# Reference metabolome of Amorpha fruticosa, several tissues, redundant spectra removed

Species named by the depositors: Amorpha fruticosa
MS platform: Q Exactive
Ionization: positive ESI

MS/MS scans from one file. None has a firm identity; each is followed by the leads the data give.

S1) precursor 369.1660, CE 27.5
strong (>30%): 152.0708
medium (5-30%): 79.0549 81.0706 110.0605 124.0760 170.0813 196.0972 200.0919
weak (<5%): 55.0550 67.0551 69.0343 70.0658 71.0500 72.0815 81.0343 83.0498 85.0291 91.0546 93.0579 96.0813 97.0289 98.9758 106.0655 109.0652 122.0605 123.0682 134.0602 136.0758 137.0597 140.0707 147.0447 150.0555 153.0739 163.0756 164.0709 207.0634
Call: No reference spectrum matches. Formula candidates: C17H25N2O7+ 0.48. Fragments with one fitting formula: 170.0813 C8H12NO3+, 152.0708 C8H10NO2+, 124.0760 C7H10NO+, 110.0605 C6H8NO+.

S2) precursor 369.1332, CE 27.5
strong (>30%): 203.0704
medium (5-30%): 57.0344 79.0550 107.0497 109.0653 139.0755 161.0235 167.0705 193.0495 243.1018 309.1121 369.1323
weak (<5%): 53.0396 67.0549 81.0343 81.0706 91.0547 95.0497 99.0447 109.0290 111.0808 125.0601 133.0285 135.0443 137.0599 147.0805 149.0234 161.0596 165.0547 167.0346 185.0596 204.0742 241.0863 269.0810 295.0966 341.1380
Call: Likely formula C21H20O6 ([M+H]+, ion C21H21O6+). Estimated probability 0.79.
Annotated peaks: 57.0344 C3H5O+; 79.0550 C6H7+; 107.0497 C7H7O+; 109.0653 C7H9O+; 111.0808 C7H11O+; 139.0755 C8H11O2+; 161.0235 C9H5O3+; 167.0705 C9H11O3+; 193.0495 C10H9O4+; 203.0704 C12H11O3+; 243.1018 C15H15O3+; 269.0810 C16H13O4+; 309.1121 C19H17O4+ loss of C2H4O2; 369.1323 precursor

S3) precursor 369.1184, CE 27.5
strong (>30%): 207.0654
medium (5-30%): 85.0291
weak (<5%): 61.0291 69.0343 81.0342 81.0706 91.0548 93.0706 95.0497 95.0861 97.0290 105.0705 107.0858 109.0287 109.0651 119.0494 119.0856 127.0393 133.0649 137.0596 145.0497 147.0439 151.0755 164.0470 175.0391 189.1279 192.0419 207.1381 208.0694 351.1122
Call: [M+H-H2O]+ of C17H22O10; a weak lead is Sinapoylhexoside, COc1cc(C=CC(=O)OC2OC(CO)C(O)C(O)C2O)cc(OC)c1O or something close to it. Class: Cinnamic acids and derivatives. Estimated probability 0.63.
Structure candidates for C17H22O10 [M+H-H2O]+, most likely first: Sinapoylhexoside, COc1cc(C=CC(=O)OC2OC(CO)C(O)C(O)C2O)cc(OC)c1O: 27%; COc1cc(C=CC(=O)OC(C=O)C(O)C(O)C(O)CO)cc(OC)c1O: 7%; COc1cc(C=CC(=O)OC2C(O)OC(CO)C(O)C2O)cc(OC)c1O (in silico): 3%; not listed: 63%
Annotated peaks: 69.0343 C4H5O+; 85.0291 C4H5O2+; 175.0391 C10H7O3+; 207.0654 C11H11O4+

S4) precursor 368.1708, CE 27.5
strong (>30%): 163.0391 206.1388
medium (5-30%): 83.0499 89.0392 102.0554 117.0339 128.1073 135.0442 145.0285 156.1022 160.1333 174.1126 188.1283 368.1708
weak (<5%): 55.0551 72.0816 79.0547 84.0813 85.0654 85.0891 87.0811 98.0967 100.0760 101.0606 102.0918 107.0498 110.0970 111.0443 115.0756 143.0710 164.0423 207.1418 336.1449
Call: Likely formula C18H25NO7 ([M+H]+, ion C18H26NO7+). Estimated probability 0.75.
Annotated peaks: 83.0499 C5H7O+; 89.0392 C7H5+; 102.0554 C4H8NO2+; 102.0918 C5H12NO+; 117.0339 C8H5O+; 128.1073 C7H14NO+; 135.0442 C8H7O2+; 145.0285 C9H5O2+; 156.1022 C8H14NO2+; 160.1333 C8H18NO2+; 163.0391 C9H7O3+; 174.1126 C8H16NO3+; 188.1283 C9H18NO3+; 206.1388 C9H20NO4+; 368.1708 precursor

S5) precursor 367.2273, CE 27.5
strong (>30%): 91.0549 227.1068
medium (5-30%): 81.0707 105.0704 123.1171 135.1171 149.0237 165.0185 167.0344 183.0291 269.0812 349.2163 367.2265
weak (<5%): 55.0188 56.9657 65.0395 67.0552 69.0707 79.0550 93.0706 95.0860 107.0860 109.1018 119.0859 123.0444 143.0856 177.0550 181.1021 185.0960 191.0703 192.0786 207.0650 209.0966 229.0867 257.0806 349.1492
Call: [M+H]+ of C24H30O3; a weak lead is CC(C)=CCCC1(C)Oc2cc(O)cc(CCc3ccccc3)c2CC1O or something close to it. Class: Stilbenes. Estimated probability 0.50.
Structure candidates for C24H30O3 [M+H]+, most likely first: CC(C)=CCCC1(C)Oc2cc(O)cc(CCc3ccccc3)c2CC1O: 18%; not listed: 82%
Annotated peaks: 81.0707 C6H9+; 91.0549 C7H7+; 93.0706 C7H9+; 105.0704 C8H9+; 107.0860 C8H11+; 123.1171 C9H15+; 135.1171 C10H15+; 149.0237 C8H5O3+; 191.0703 C11H11O3+; 227.1068 C15H15O2+; 349.2163 C24H29O2+ loss of H2O; 367.2265 precursor

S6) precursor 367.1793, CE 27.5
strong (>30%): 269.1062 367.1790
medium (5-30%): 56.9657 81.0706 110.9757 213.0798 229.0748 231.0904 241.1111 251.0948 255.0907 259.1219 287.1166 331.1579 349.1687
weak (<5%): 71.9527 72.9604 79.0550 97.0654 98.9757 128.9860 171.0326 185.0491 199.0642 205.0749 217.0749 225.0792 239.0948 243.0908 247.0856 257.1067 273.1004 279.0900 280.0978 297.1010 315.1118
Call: Likely metal adduct ion. Estimated probability 0.56.

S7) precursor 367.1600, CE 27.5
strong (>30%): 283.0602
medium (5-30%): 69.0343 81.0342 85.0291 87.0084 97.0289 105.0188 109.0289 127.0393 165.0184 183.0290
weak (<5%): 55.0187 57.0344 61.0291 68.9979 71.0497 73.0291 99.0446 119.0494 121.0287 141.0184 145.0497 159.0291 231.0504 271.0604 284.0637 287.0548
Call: Tentative composition C15H27O10+. Estimated probability 0.59.
Annotated peaks: 69.0343 C4H5O+; 81.0342 C5H5O+; 85.0291 C4H5O2+; 87.0084 C3H3O3+; 97.0289 C5H5O2+; 105.0188 C3H5O4+; 109.0289 C6H5O2+; 121.0287 C7H5O2+; 127.0393 C6H7O3+; 145.0497 C6H9O4+; 165.0184 C8H5O4+; 183.0290 C8H7O5+

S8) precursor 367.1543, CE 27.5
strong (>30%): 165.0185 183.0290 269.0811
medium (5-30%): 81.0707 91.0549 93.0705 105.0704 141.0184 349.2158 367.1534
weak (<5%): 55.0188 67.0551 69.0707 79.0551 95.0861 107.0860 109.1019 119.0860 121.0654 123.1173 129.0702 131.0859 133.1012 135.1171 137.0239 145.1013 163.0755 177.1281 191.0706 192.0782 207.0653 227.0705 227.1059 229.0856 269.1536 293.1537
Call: Tentative composition C22H23O5+. Estimated probability 0.59.
Annotated peaks: 81.0707 C6H9+; 91.0549 C7H7+; 93.0705 C7H9+; 105.0704 C8H9+; 141.0184 C6H5O4+; 165.0185 C8H5O4+; 183.0290 C8H7O5+; 191.0706 C11H11O3+; 269.0811 C16H13O4+ loss of C6H10O; 367.1534 precursor

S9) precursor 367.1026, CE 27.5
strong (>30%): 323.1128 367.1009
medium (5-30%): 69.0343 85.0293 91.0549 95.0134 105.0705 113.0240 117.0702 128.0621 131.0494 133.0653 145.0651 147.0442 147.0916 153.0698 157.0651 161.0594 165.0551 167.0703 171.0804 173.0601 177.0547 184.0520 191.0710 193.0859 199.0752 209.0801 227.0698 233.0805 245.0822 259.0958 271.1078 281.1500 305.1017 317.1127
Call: Tentative composition C17H19O9+. Estimated probability 0.85.
Annotated peaks: 69.0343 C4H5O+; 85.0293 C4H5O2+; 91.0549 C7H7+; 95.0134 C5H3O2+; 105.0705 C8H9+; 113.0240 C5H5O3+; 117.0702 C9H9+; 128.0621 C10H8+•; 131.0494 C9H7O+; 133.0653 C9H9O+; 145.0651 C10H9O+; 147.0442 C9H7O2+; 153.0698 C12H9+; 157.0651 C11H9O+; 161.0594 C10H9O2+; 165.0551 C9H9O3+; 167.0703 C9H11O3+; 171.0804 C12H11O+; 173.0601 C11H9O2+; 177.0547 C10H9O3+; 191.0710 C11H11O3+; 193.0859 C11H13O3+; 199.0752 C13H11O2+; 227.0698 C14H11O3+; 233.0805 C13H13O4+; 245.0822 C14H13O4+; 305.1017 C16H17O6+ loss of CH2O3; 323.1128 C16H19O7+ loss of CO2; 367.1009 precursor

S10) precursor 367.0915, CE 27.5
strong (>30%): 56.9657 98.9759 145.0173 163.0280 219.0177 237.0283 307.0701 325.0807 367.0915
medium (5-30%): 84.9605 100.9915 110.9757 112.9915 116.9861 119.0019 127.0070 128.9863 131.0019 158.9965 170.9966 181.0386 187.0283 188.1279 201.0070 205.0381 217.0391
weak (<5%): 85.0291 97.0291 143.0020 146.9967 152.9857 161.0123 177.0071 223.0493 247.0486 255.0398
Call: Likely calcium adduct ion: CaC12H23O10+. Estimated probability 0.58.

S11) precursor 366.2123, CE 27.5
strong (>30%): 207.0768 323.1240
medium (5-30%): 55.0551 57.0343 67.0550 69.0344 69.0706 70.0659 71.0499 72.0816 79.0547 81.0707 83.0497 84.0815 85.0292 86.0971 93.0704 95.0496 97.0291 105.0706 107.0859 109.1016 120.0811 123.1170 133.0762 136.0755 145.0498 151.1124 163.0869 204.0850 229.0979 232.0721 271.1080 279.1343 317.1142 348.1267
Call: Ion formula C16H32NO8+; adduct and structure open.

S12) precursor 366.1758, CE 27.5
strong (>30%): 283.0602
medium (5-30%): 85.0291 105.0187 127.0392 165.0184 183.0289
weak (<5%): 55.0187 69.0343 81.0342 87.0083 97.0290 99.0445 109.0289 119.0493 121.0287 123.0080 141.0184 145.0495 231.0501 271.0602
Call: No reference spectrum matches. No formula scored well. Fragments with one fitting formula: 127.0392 C6H7O3+, 105.0187 C3H5O4+.

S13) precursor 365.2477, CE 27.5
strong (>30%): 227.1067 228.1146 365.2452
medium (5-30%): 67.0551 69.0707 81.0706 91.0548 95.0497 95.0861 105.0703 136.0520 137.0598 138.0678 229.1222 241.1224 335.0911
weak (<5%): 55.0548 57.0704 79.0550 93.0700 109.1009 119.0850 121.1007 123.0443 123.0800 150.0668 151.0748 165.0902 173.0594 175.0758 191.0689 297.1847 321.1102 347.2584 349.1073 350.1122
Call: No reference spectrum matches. No formula scored well. Fragments with one fitting formula: 137.0598 C8H9O2+, 105.0703 C8H9+, 95.0861 C7H11+, 95.0497 C6H7O+, 91.0548 C7H7+.

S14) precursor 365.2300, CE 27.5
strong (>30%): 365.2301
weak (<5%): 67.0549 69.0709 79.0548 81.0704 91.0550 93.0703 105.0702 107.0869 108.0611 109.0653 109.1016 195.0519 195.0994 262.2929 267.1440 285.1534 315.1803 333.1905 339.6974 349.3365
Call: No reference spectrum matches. No formula scored well. Fragments with one fitting formula: 109.1016 C8H13+, 109.0653 C7H9O+, 105.0702 C8H9+, 93.0703 C7H9+, 81.0704 C6H9+, 79.0548 C6H7+.

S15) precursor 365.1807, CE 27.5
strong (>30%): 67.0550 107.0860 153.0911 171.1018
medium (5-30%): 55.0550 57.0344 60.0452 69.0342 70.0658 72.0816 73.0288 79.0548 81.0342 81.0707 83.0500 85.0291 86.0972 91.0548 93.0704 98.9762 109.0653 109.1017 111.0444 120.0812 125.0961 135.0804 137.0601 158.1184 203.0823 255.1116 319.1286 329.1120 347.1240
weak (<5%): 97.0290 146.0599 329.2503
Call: Tentative composition C16H29O9+. Estimated probability 0.82.
Annotated peaks: 55.0550 C4H7+; 57.0344 C3H5O+; 67.0550 C5H7+; 69.0342 C4H5O+; 73.0288 C3H5O2+; 79.0548 C6H7+; 81.0342 C5H5O+; 81.0707 C6H9+; 83.0500 C5H7O+; 85.0291 C4H5O2+; 91.0548 C7H7+; 93.0704 C7H9+; 97.0290 C5H5O2+; 107.0860 C8H11+; 109.0653 C7H9O+; 109.1017 C8H13+; 111.0444 C6H7O2+; 125.0961 C8H13O+; 135.0804 C9H11O+; 137.0601 C8H9O2+; 153.0911 C9H13O2+; 171.1018 C9H15O3+
